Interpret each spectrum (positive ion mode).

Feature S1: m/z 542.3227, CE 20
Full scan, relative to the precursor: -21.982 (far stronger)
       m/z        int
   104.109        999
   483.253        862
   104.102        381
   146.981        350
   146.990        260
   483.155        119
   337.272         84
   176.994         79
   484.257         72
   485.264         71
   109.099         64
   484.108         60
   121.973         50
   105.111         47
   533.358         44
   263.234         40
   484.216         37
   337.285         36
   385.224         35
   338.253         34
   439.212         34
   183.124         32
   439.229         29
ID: Ion formula probably C28H49NO7P+. A better scan would help confirm this. Much of the strong signal is not assigned to this ion. RT = 101 s

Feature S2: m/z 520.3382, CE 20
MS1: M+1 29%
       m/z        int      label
   184.073        999 C5H15NO4P+
   104.110        102
   125.000         83 C2H6O4P+
   520.334         55 C26H51NO7P+ precursor
   104.103         36
   125.007         32
   185.074         29
   185.085         28
ID: Ion C26H51NO7P+, likely [M+H]+ of C26H50NO7P; structure open. Likely class: Glycerophospholipids. (p = 0.96). RT = 98 s

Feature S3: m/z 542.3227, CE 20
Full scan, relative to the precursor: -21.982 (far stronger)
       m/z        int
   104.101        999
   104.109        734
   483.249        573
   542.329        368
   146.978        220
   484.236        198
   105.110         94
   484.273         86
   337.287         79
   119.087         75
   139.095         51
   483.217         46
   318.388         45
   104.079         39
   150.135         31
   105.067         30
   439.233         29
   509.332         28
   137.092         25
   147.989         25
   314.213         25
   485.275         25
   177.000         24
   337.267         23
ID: Ion formula probably C28H49NO7P+. A better scan would help confirm this. Much of the strong signal is not assigned to this ion. RT = 101 s

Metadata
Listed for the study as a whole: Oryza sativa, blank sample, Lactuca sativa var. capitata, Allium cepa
Mass spectrometer: Waters Xevo G2 Q-Tof
Sample: cultivar: Rokujo oomugi; tissue: seed; organism: Hordeum vulgare
Study: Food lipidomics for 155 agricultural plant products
